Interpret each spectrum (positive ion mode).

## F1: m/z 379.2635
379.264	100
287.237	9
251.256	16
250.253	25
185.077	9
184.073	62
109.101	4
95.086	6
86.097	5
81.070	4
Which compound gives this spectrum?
Small ions: 109.101 C8H13+, 95.086 C7H11+, 86.097 C5H12N+, 81.070 C6H9+. No confident formula. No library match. tR 1016 s.

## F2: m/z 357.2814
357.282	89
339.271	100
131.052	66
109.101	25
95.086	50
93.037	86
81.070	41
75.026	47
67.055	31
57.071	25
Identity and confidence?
Losses from the precursor: H2O to 339.271. Small ions: 109.101 C8H13+, 95.086 C7H11+, 81.070 C6H9+, 67.055 C5H7+, 57.071 C4H9+. No confident formula. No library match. tR 1016 s.

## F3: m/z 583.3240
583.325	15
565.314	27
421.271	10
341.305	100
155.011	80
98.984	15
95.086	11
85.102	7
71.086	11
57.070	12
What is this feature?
Probably LPI 18:0, C27H53O12P, as [M+H-H2O]+. Confidence 0.79. tR 1016 s.
Peak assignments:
- 583.325 = precursor
- 565.314 = C27H50O10P+ (H2O lost)
- 421.271 = C21H42O6P+ (C6H10O5 lost)
- 341.305 = C21H41O3+
- 155.011 = C3H8O5P+
- 98.984 = H4O4P+
- 95.086 = C7H11+
- 85.102 = C6H13+
- 71.086 = C5H11+
- 57.070 = C4H9+

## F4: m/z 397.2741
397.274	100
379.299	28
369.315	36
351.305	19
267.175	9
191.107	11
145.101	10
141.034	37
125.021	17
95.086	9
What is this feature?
Small ions: 145.101 C11H13+, 95.086 C7H11+. No confident formula. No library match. tR 1018 s.

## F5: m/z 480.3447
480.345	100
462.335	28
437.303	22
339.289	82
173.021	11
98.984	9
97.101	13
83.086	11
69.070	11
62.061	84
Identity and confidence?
Tentatively the lipid LPE O-19:1 (C24H50NO6P, [M+H]+). Confidence 0.59. tR 1018 s.
Peak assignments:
- 480.345 = precursor
- 462.335 = C24H49NO5P+ (H2O lost)
- 437.303 = C22H46O6P+ (C2H5N lost)
- 339.289 = C21H39O3+ (C3H12NO3P lost)
- 173.021 = C3H10O6P+
- 98.984 = H4O4P+
- 97.101 = C7H13+
- 83.086 = C6H11+
- 69.070 = C5H9+
- 62.061 = C2H8NO+

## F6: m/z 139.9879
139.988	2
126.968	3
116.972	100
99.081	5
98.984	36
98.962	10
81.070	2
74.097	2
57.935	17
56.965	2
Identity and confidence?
Reads as inorganic or metal-containing ion. Confidence 0.80. tR 1019 s.

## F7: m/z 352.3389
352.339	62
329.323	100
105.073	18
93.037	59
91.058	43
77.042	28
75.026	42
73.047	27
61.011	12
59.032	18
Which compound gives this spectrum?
No confident formula. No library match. tR 1020 s.

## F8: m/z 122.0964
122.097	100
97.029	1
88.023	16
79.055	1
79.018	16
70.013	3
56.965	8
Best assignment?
Best ion formula, uncertain: C8H12N+. This spectrum alone may not be enough to confirm it. tR 1021 s.

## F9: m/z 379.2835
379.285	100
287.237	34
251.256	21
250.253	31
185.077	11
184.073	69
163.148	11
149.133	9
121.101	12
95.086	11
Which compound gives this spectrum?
Small ions: 163.148 C12H19+, 149.133 C11H17+, 121.101 C9H13+, 95.086 C7H11+. No confident formula. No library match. tR 1021 s.

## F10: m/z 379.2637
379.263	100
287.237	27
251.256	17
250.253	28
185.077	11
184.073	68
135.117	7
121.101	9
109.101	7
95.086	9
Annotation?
Small ions: 135.117 C10H15+, 121.101 C9H13+, 109.101 C8H13+, 95.086 C7H11+. No confident formula. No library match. tR 1021 s.

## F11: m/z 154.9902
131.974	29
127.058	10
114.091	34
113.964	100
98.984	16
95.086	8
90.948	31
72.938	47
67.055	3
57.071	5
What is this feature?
Reads as inorganic or metal-containing ion. Confidence 0.80. tR 1021 s.

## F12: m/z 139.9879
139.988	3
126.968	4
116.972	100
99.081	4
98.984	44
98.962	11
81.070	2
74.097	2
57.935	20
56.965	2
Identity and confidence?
Reads as inorganic or metal-containing ion. Confidence 0.80. tR 1022 s.

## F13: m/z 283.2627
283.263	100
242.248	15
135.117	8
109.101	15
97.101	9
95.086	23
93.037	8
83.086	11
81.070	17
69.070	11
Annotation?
C18H35O2+; most likely C18H34O2 as [M+H]+. No structure assigned. Confidence 0.81. tR 1023 s.
Peak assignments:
- 283.263 = precursor
- 135.117 = C10H15+ (C8H20O2 lost)
- 109.101 = C8H13+ (C10H22O2 lost)
- 97.101 = C7H13+ (C11H22O2 lost)
- 95.086 = C7H11+ (C11H24O2 lost)
- 83.086 = C6H11+
- 81.070 = C6H9+
- 69.070 = C5H9+

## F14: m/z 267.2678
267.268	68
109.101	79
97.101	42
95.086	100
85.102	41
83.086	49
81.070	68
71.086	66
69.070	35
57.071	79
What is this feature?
Composition C18H35O+; not identified further. Likely class: Fatty Acyls. Confidence 1.00. tR 1024 s.
Peak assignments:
- 267.268 = precursor
- 109.101 = C8H13+ (C10H22O lost)
- 97.101 = C7H13+ (C11H22O lost)
- 95.086 = C7H11+ (C11H24O lost)
- 85.102 = C6H13+ (C12H22O lost)
- 83.086 = C6H11+ (C12H24O lost)
- 81.070 = C6H9+ (C12H26O lost)
- 71.086 = C5H11+ (C13H24O lost)
- 69.070 = C5H9+ (C13H26O lost)
- 57.071 = C4H9+

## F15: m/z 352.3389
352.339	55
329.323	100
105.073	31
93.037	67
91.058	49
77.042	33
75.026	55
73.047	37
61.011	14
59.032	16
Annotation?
No confident formula. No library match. tR 1025 s.

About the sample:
Organism: Caenorhabditis elegans
Instrument: Q Exactive HF
Run details: method: positive mode, MS2 top10; material: worm body (endo-metabolome); strain: N2 (wild type); genotype: wild type
Dataset: Serotonin biosynthesis and metabolism in C. elegans
Tags: metabolomics, C. elegans, serotonin, tryptophan hydroxylase, phenylalanine hydroxylase, biosynthesis
Repository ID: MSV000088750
